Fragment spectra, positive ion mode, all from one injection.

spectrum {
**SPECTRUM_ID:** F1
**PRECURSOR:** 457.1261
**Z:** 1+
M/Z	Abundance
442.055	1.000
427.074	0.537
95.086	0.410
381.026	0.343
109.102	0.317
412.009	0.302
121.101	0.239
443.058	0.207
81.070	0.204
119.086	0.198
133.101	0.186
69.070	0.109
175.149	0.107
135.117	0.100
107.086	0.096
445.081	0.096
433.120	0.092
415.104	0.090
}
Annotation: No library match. No confident formula. Small ions: 133.101 C10H13+, 119.086 C9H11+, 109.102 C8H13+, 107.086 C8H11+, 95.086 C7H11+, 81.070 C6H9+, 69.070 C5H9+. RT = 332 s

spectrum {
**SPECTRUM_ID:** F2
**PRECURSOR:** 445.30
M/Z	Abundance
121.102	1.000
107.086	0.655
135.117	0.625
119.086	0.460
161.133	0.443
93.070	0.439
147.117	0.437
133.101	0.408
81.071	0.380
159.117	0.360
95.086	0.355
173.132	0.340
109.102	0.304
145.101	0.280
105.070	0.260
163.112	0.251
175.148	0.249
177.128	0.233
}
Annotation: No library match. No confident formula. Small ions: 173.132 C13H17+, 161.133 C12H17+, 159.117 C12H15+, 147.117 C11H15+, 145.101 C11H13+, 133.101 C10H13+, 119.086 C9H11+, 109.102 C8H13+, 107.086 C8H11+, 105.070 C8H9+, 95.086 C7H11+, 93.070 C7H9+, 81.071 C6H9+. RT = 347 s

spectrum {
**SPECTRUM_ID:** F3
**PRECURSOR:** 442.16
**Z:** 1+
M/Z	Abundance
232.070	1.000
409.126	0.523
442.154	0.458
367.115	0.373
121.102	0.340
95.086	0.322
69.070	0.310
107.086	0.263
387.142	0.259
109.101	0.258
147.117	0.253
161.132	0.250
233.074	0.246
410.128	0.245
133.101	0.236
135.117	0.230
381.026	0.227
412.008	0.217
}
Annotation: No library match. No confident formula. Small ions: 161.132 C12H17+, 147.117 C11H15+, 133.101 C10H13+, 109.101 C8H13+, 107.086 C8H11+, 95.086 C7H11+, 69.070 C5H9+. RT = 331 s

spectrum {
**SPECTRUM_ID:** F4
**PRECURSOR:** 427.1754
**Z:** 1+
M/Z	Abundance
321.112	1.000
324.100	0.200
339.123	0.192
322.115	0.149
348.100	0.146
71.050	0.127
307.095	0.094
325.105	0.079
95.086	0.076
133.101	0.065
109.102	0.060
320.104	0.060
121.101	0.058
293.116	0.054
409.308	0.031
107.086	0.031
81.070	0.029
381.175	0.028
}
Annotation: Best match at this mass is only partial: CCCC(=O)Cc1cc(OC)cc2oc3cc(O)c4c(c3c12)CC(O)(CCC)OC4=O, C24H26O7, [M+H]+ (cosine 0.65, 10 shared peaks). No confident formula. Small ions: 133.101 C10H13+, 109.102 C8H13+, 95.086 C7H11+, 71.050 C4H7O+. RT = 329 s

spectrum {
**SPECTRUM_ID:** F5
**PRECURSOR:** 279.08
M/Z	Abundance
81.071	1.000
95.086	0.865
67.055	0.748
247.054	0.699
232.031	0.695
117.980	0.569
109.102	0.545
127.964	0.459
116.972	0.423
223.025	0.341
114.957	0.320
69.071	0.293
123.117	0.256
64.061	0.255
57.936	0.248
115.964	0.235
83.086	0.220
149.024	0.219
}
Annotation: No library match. No confident formula. Small ions: 109.102 C8H13+, 95.086 C7H11+, 83.086 C6H11+, 81.071 C6H9+, 69.071 C5H9+, 67.055 C5H7+. RT = 332 s

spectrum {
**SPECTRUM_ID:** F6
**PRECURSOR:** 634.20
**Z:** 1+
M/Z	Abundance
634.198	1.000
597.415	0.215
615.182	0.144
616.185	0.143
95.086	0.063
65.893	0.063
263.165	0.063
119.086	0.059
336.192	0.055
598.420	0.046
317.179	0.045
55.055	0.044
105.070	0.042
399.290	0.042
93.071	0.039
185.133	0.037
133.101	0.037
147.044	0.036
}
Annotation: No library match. No confident formula. Small ions: 133.101 C10H13+, 119.086 C9H11+, 105.070 C8H9+, 95.086 C7H11+, 93.071 C7H9+. RT = 343 s

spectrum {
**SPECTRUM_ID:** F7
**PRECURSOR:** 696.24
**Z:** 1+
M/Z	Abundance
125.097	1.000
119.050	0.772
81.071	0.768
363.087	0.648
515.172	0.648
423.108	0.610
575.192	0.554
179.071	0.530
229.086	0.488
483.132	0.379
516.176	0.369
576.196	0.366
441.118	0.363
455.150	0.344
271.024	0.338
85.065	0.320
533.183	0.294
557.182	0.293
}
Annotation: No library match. No confident formula. Small ions: 125.097 C8H13O+, 85.065 C5H9O+, 81.071 C6H9+. RT = 351 s

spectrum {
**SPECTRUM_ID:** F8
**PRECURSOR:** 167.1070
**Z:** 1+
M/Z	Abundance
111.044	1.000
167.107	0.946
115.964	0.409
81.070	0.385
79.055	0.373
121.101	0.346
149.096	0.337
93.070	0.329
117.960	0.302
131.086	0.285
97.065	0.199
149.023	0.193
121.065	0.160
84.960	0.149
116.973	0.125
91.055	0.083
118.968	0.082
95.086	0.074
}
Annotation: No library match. No confident formula. Small ions: 149.096 C10H13O+, 121.065 C8H9O+, 111.044 C6H7O2+, 97.065 C6H9O+, 95.086 C7H11+, 93.070 C7H9+, 91.055 C7H7+, 81.070 C6H9+, 79.055 C6H7+. RT = 326 s

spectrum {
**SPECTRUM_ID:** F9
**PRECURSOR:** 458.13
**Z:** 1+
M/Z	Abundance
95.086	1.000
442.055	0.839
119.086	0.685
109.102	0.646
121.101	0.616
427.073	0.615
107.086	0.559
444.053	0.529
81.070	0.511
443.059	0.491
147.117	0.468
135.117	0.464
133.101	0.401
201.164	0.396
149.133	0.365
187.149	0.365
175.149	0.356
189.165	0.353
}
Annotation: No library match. No confident formula. Small ions: 149.133 C11H17+, 147.117 C11H15+, 133.101 C10H13+, 119.086 C9H11+, 109.102 C8H13+, 107.086 C8H11+, 95.086 C7H11+, 81.070 C6H9+. RT = 333 s

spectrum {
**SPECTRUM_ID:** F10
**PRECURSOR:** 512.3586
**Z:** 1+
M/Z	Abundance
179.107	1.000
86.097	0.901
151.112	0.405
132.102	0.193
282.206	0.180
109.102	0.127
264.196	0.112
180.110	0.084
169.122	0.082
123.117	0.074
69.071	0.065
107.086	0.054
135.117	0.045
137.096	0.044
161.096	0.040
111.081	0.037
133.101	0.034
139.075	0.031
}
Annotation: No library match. No confident formula. Small ions: 151.112 C10H15O+, 132.102 C6H14NO2+, 123.117 C9H15+, 109.102 C8H13+, 107.086 C8H11+, 86.097 C5H12N+, 69.071 C5H9+. Possible markers: 86.097 (leucine or isoleucine immonium). RT = 356 s

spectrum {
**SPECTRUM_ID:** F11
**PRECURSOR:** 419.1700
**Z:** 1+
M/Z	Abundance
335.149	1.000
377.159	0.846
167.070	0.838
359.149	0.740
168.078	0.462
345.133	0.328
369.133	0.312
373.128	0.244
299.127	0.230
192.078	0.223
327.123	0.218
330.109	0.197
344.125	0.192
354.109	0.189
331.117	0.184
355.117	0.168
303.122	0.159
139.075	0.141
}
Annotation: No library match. No confident formula. RT = 330 s

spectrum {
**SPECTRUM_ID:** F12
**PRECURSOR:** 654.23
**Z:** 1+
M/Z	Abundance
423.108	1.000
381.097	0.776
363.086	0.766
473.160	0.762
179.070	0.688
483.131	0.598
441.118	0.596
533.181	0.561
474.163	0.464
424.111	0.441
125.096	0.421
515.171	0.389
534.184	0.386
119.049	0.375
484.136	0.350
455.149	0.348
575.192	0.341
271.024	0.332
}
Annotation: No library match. No confident formula. Small ions: 125.096 C8H13O+. RT = 354 s

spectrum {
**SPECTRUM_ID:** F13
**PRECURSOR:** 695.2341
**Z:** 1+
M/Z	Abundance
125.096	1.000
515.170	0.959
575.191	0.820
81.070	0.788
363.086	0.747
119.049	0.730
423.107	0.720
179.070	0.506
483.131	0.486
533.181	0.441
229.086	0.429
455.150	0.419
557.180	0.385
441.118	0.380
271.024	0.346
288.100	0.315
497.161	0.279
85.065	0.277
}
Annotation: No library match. No confident formula. Small ions: 125.096 C8H13O+, 85.065 C5H9O+, 81.070 C6H9+. RT = 350 s

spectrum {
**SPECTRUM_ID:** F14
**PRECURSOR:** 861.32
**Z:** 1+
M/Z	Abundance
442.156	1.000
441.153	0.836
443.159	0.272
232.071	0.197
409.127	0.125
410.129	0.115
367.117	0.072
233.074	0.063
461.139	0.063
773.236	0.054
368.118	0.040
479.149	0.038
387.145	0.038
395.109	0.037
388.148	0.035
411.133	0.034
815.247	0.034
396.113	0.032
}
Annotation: Ion formula probably C44H52NaO16+. What was isolated is the M+2 isotope of that ion. RT = 332 s

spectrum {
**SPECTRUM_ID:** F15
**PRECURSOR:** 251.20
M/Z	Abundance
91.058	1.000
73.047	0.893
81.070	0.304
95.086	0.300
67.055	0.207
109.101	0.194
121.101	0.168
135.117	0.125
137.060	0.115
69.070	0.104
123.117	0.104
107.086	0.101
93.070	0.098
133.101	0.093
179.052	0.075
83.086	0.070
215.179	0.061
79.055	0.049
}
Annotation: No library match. No confident formula. Small ions: 133.101 C10H13+, 123.117 C9H15+, 109.101 C8H13+, 107.086 C8H11+, 95.086 C7H11+, 93.070 C7H9+, 83.086 C6H11+, 81.070 C6H9+, 69.070 C5H9+, 67.055 C5H7+. RT = 337 s

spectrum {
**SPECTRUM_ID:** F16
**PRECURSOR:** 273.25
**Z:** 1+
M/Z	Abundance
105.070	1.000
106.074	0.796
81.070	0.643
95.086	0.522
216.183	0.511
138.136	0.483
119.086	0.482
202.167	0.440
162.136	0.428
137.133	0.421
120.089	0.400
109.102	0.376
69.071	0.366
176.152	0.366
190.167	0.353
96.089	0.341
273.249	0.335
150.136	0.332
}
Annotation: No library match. No confident formula. Small ions: 69.071 C5H9+. RT = 347 s

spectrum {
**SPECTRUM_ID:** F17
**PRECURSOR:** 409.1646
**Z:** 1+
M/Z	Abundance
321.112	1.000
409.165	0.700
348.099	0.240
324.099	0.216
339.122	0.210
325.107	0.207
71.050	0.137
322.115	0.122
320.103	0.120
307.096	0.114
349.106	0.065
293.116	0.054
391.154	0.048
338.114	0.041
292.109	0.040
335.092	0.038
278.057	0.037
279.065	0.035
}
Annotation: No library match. No confident formula. Small ions: 71.050 C4H7O+. RT = 329 s

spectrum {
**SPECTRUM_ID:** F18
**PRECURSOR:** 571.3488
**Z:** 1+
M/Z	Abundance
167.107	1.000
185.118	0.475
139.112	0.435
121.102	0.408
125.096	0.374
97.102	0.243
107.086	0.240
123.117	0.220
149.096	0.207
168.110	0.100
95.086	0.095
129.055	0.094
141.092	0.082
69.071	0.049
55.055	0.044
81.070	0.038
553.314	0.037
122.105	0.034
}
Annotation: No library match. No confident formula. Small ions: 149.096 C10H13O+, 141.092 C8H13O2+, 139.112 C9H15O+, 129.055 C6H9O3+, 125.096 C8H13O+, 123.117 C9H15+, 107.086 C8H11+, 97.102 C7H13+, 95.086 C7H11+. RT = 332 s

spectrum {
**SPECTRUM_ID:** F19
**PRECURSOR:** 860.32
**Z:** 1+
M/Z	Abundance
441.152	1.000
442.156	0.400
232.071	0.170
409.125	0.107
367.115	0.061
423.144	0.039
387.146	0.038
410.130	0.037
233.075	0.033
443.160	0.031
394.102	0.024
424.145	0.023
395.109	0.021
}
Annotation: Ion formula probably C44H52NaO16+. What was isolated is the M+1 isotope of that ion. RT = 332 s

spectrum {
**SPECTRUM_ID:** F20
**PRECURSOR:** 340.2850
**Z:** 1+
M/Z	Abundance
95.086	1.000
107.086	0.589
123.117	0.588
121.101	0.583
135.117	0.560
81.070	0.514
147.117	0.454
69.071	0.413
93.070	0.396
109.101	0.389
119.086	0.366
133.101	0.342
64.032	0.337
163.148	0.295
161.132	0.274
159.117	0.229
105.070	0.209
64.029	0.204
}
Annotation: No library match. No confident formula. Small ions: 163.148 C12H19+, 133.101 C10H13+, 123.117 C9H15+, 119.086 C9H11+, 109.101 C8H13+, 107.086 C8H11+, 105.070 C8H9+, 95.086 C7H11+, 93.070 C7H9+, 81.070 C6H9+, 69.071 C5H9+. RT = 339 s

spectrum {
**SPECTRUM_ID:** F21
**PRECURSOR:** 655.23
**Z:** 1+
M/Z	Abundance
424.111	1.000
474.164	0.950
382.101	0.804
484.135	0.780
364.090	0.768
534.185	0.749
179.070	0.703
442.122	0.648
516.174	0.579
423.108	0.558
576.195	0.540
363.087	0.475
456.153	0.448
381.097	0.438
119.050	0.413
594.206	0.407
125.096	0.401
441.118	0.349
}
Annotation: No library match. No confident formula. Small ions: 125.096 C8H13O+. RT = 355 s

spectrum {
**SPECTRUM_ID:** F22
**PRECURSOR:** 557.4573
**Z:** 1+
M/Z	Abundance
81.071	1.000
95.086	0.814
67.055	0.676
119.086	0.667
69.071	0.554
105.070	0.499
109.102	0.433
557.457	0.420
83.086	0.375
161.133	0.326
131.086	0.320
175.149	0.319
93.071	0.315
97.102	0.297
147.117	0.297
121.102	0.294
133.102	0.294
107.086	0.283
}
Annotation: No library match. No confident formula. Small ions: 161.133 C12H17+, 147.117 C11H15+, 133.102 C10H13+, 131.086 C10H11+, 119.086 C9H11+, 109.102 C8H13+, 107.086 C8H11+, 105.070 C8H9+, 97.102 C7H13+, 95.086 C7H11+, 93.071 C7H9+, 83.086 C6H11+, 81.071 C6H9+, 69.071 C5H9+. RT = 343 s

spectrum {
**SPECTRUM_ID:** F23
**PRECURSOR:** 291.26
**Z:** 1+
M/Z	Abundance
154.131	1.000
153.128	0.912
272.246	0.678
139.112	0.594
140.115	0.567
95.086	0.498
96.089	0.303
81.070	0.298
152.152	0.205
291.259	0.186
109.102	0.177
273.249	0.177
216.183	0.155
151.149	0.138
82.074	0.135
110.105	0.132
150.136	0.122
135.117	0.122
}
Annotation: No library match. No confident formula. Small ions: 81.070 C6H9+. RT = 346 s

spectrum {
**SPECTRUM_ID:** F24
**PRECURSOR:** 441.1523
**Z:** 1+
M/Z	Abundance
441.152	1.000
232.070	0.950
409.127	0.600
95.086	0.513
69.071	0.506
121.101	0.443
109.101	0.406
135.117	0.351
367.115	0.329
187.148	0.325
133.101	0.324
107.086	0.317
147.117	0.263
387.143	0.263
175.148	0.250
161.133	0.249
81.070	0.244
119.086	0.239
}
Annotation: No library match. No confident formula. Small ions: 161.133 C12H17+, 147.117 C11H15+, 133.101 C10H13+, 119.086 C9H11+, 109.101 C8H13+, 107.086 C8H11+, 95.086 C7H11+, 81.070 C6H9+, 69.071 C5H9+. RT = 331 s

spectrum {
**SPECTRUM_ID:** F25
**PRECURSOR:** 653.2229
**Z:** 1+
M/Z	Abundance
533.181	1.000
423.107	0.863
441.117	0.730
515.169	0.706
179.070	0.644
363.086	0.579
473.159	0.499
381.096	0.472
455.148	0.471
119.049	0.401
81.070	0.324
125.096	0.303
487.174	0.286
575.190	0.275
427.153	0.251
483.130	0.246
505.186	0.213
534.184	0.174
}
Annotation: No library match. No confident formula. Small ions: 125.096 C8H13O+, 81.070 C6H9+. RT = 336 s

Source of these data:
Species: Euphorbiaceae
Instrument: Q-Exactive Plus
Preparation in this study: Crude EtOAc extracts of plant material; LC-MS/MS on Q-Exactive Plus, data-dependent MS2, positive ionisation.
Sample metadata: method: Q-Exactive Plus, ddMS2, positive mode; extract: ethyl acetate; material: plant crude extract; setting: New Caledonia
Data set: New Caledonian Euphorbiaceae part2
Accession: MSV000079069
